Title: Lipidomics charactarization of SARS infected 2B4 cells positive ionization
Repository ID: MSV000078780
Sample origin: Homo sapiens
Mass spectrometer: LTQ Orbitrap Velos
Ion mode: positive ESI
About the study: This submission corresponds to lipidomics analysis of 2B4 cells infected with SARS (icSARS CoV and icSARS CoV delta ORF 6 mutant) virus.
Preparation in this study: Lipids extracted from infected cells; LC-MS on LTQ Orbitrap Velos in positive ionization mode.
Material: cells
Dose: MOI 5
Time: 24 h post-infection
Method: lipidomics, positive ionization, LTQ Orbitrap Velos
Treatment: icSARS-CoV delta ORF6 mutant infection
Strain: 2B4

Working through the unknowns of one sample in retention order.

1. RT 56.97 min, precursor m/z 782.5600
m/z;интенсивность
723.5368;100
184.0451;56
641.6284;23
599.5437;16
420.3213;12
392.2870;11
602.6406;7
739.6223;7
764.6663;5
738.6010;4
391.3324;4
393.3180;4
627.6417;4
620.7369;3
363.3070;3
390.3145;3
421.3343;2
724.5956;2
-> Ion formula probably C42H82NNaO8P+. A better scan would help confirm this.

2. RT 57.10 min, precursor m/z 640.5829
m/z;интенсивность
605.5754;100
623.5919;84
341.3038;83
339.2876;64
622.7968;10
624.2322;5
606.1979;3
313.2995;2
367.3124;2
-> Ion formula C39H78NO5+; adduct and structure open.

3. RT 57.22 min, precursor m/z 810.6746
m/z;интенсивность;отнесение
630.6489;100;C43H84NO+
648.6546;43;
632.6589;10;
618.6604;6;
264.2404;4;
631.3673;4;
384.4044;2;
-> Tentatively the lipid HexCer 42:2;O2 (C48H91NO8, [M+H]+). A better scan would help confirm this.

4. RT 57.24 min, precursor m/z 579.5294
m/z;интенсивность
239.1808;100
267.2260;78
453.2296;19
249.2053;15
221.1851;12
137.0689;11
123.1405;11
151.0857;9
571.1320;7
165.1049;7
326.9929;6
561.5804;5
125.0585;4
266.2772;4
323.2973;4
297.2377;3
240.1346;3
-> Ion formula C37H71O4+; adduct and structure open. A better scan would help confirm this.

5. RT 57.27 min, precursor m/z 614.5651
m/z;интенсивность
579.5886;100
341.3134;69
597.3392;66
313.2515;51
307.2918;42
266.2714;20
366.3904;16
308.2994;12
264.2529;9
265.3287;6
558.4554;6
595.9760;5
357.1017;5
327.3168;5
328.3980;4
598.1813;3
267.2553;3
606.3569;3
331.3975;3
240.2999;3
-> Ion formula probably C37H76NO5+. A better scan would help confirm this.

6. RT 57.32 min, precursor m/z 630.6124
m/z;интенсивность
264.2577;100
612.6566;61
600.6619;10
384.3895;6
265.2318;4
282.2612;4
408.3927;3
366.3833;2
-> Ion formula C42H80NO2+; adduct and structure open. A better scan would help confirm this. Much of the strong signal is not assigned to this ion.

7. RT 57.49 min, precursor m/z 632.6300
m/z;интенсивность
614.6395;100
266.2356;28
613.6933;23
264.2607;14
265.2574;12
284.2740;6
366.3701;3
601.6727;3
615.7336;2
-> Ion formula probably C42H82NO2+. A better scan would help confirm this. Much of the strong signal is not assigned to this ion.

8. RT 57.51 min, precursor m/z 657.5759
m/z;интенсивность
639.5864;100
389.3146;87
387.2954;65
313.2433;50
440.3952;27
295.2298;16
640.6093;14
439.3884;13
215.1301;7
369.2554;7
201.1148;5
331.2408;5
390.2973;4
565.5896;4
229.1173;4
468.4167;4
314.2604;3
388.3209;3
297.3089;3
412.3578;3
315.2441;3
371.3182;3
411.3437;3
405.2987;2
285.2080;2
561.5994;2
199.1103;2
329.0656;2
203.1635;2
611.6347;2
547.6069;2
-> Ion formula C43H77O4+; adduct and structure open. A better scan would help confirm this. Much of the strong signal is not assigned to this ion.

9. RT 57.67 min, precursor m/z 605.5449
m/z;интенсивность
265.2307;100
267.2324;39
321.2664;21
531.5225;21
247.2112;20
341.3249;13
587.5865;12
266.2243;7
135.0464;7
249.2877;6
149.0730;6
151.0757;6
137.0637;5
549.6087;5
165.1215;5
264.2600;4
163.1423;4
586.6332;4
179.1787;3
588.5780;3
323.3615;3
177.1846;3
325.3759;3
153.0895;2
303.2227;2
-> Ion formula probably C39H73O4+. A better scan would help confirm this.

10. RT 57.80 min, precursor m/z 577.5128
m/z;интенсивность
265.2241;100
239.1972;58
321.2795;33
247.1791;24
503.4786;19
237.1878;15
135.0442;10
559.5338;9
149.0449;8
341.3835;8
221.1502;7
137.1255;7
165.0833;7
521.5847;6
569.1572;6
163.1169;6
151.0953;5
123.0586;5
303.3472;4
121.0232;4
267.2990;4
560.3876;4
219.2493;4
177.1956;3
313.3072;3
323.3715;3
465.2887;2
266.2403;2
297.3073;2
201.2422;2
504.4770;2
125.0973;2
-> Ion formula probably C37H69O4+. A better scan would help confirm this.

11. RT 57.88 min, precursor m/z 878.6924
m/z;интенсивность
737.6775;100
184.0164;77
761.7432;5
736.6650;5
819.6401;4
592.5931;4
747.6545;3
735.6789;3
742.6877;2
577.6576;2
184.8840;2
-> Ion formula probably C52H97NO7P+. A better scan would help confirm this.

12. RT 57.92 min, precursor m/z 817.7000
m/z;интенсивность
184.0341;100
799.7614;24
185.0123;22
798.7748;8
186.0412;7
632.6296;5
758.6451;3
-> Ion formula probably C47H96N2O6P+. What was isolated is the M+2 isotope of that ion.

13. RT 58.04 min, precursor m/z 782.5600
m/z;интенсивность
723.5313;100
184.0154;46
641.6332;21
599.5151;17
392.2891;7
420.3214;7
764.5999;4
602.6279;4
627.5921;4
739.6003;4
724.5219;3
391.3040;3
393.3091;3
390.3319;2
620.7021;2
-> Ion formula C42H82NNaO8P+; adduct and structure open. A better scan would help confirm this.

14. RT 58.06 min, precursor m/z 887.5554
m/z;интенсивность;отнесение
627.5828;100;C46H75+
282.9661;40;
605.6556;18;
341.3102;4;
869.6525;4;
269.2184;3;
645.6710;3;
628.4700;2;
343.3266;2;
-> Likely the lipid PI 38:4 (C47H83O13P, [M+H]+). A better scan would help confirm this.

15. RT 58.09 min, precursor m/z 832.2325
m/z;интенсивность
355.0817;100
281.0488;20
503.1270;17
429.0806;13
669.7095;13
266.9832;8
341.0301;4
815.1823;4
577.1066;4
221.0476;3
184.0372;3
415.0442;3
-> Reads as siloxane background ion. A better scan would help confirm this.

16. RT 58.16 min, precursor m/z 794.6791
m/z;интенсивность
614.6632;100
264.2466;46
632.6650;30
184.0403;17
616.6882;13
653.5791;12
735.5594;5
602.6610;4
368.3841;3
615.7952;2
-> Ion formula C48H92NO7+; adduct and structure open. A better scan would help confirm this.
